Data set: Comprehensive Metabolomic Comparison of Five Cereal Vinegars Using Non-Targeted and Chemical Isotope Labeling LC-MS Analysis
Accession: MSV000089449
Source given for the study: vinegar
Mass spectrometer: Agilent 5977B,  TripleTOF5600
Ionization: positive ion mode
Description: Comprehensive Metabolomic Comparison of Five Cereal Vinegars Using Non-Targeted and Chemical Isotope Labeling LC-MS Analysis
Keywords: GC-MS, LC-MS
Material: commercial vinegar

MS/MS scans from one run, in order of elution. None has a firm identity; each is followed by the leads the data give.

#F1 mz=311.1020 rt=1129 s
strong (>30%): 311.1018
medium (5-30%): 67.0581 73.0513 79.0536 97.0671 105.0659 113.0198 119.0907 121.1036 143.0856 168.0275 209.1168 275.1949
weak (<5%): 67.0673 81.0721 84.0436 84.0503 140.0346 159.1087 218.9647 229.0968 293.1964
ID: By mass alone: 143.0856 C11H11+, 140.0346 C6H6NO3+.

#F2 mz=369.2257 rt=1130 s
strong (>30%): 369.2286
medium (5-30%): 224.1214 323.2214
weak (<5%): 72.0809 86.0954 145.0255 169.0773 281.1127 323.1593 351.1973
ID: Mass differences fit CH2O2 to 323.2214. By mass alone: 86.0954 C5H12N+, 72.0809 C4H10N+.

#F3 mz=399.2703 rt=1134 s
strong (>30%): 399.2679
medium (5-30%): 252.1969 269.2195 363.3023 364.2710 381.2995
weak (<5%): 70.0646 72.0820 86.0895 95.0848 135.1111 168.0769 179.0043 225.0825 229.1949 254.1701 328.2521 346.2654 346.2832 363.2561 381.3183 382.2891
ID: By mass alone: 72.0820 C4H10N+, 70.0646 C4H8N+.

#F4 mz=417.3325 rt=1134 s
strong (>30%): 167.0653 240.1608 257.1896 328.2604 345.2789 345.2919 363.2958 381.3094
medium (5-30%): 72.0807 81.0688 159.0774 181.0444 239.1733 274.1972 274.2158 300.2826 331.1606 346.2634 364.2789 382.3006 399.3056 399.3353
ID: Formula candidates: C22H45N2O5+ (49% of fragment height). By mass alone: 72.0807 C4H10N+.

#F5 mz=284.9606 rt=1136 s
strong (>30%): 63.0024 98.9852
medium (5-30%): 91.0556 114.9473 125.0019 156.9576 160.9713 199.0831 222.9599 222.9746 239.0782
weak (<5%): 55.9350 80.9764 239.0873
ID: Tentative composition C6H13Cl3O4P+. This spectrum alone may not be enough to confirm it.

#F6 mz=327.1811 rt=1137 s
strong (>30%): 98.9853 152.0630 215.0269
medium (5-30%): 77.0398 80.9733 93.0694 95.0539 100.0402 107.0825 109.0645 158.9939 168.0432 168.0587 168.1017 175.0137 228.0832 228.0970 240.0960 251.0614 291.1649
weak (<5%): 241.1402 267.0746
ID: By mass alone: 100.0402 C4H6NO2+, 93.0694 C7H9+, 77.0398 C6H5+.

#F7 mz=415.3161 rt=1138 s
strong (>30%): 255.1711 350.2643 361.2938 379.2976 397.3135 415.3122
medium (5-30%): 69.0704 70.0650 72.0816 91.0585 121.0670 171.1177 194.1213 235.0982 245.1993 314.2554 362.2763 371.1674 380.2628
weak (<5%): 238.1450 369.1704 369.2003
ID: Mass differences fit 2 H2O to 379.2976. By mass alone: 171.1177 C13H15+, 72.0816 C4H10N+, 70.0650 C4H8N+, 69.0704 C5H9+.

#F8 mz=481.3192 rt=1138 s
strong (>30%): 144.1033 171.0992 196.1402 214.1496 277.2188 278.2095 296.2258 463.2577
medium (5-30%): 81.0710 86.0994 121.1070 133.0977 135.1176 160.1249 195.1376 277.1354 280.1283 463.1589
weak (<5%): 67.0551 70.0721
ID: The ion is C23H46NO9+. What was isolated is the M+1 isotope of that ion.

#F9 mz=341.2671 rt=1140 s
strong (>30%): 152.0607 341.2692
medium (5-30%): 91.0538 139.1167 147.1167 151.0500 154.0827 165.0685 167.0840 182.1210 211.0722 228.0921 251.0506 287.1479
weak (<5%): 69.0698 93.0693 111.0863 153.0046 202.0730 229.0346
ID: By mass alone: 91.0538 C7H7+, 69.0698 C5H9+.

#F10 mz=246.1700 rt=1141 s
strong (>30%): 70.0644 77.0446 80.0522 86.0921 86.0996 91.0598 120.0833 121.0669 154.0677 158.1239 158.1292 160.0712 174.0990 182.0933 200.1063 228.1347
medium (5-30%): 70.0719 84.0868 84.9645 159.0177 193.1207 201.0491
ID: Tentative composition C12H24NO4+. Much of the strong signal is not assigned to this ion.

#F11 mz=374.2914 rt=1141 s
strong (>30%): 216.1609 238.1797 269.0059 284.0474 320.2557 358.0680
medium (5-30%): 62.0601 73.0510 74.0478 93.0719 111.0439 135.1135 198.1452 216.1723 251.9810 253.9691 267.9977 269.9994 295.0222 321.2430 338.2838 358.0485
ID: Tentative composition C20H40NO5+. This spectrum alone may not be enough to confirm it.

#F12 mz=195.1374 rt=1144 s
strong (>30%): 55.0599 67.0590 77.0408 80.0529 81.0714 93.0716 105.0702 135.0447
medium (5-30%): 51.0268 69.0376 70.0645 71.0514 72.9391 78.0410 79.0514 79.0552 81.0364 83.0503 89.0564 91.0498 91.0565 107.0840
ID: By mass alone: 105.0702 C8H9+, 83.0503 C5H7O+, 79.0552 C6H7+.

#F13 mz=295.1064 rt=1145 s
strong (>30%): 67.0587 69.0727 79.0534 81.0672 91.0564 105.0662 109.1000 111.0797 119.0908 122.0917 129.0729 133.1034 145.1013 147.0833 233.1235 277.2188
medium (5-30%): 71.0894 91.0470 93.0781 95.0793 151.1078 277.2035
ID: By mass alone: 145.1013 C11H13+.

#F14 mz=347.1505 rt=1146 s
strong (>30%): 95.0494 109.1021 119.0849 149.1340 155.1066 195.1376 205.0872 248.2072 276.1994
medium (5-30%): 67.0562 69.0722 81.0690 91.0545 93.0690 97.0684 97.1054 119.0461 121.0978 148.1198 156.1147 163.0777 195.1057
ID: Tentative composition C19H23O6+. This spectrum alone may not be enough to confirm it. Much of the strong signal is not assigned to this ion.

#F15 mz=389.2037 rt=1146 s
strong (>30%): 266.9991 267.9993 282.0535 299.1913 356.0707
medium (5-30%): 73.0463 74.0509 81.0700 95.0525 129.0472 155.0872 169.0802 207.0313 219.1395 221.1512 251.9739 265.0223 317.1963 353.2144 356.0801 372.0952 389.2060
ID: Tentative composition C19H30N2NaO5+. This ion alone may not settle the call. Much of the strong signal is not assigned to this ion.

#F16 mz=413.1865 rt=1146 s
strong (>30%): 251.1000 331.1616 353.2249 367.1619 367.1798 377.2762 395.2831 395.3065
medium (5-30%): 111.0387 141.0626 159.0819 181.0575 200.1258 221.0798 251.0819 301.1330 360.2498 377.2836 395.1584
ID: Tentative composition C23H26FN2O4+.

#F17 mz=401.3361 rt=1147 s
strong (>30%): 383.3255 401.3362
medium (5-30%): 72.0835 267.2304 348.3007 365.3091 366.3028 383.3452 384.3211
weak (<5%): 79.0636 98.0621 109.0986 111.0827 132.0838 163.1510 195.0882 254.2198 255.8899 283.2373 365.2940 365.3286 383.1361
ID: Tentative composition C22H45N2O4+. This spectrum alone may not be enough to confirm it.
Peak formulas, by exact mass: 267.2304 C17H31O2+ | 283.2373 C16H31N2O2+ | 365.2940 C22H39NO3+• | 366.3028 C22H40NO3+ (H2O + NH3 lost) | 383.3255 C22H43N2O3+ (H2O lost) | 401.3362 C22H45N2O4+ (precursor)

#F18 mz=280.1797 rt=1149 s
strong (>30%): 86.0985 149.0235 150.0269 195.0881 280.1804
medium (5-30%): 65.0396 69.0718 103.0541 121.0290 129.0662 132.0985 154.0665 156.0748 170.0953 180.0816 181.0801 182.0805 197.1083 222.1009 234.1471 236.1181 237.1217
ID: By mass alone: 103.0541 C8H7+, 65.0396 C5H5+.

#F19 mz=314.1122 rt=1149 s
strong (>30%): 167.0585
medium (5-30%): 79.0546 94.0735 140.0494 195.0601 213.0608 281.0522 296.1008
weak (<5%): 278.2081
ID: Tentatively CC(O)C(NC(=O)c1cc2c(cn1)[nH]c1ccccc12)C(=O)O or a related isomer (C16H15N3O4, [M+H]+).
Peak formulas, by exact mass: 79.0546 C6H7+ | 140.0494 C10H6N+ | 167.0585 C8H9NO3+• | 296.1008 C16H14N3O3+ (H2O lost)
Candidates for C16H15N3O4 [M+H]+, with the chance of each: 0.42 CC(O)C(NC(=O)c1cc2c(cn1)[nH]c1ccccc12)C(=O)O | 0.58 other

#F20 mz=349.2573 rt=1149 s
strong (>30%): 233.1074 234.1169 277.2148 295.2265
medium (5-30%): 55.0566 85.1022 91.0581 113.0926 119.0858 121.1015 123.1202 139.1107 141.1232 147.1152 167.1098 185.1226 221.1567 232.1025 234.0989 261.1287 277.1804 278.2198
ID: Tentative composition C18H37O6+.

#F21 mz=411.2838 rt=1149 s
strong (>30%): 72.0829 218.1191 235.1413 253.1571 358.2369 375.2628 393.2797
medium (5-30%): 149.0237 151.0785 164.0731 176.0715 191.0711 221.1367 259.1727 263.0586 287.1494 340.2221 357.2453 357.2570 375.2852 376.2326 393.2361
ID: Tentative composition C22H39N2O5+. A better scan would help confirm this.
Peak formulas, by exact mass: 149.0237 C8H5O3+ | 176.0715 C10H10NO2+ | 191.0711 C11H11O3+ | 218.1191 C13H16NO2+ | 340.2221 C19H32O5+• | 358.2369 C22H32NO3+ (2 H2O + NH3 lost) | 375.2628 C22H35N2O3+ (2 H2O lost)

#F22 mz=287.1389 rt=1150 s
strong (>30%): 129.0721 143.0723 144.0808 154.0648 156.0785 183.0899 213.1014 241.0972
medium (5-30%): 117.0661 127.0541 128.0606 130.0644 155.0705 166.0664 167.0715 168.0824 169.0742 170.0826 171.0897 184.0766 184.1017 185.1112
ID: Formula candidates: C16H19N2O3+ (80% of fragment height). Top candidate: [M+H]+ of C16H18N2O3. Assuming C16H19N2O3+: main product ions: 241.0972 C14H13N2O2+, 213.1014 C13H13N2O+, 184.0766 C12H10NO+, 167.0715 C9H11O3+, 166.0664 C12H8N+, 155.0705 C8H11O3+, 154.0648 C11H8N+, 144.0808 C10H10N+, 130.0644 C9H8N+, 127.0541 C10H7+, 117.0661 C4H9N2O2+. Mass differences fit C2H6O to 241.0972.
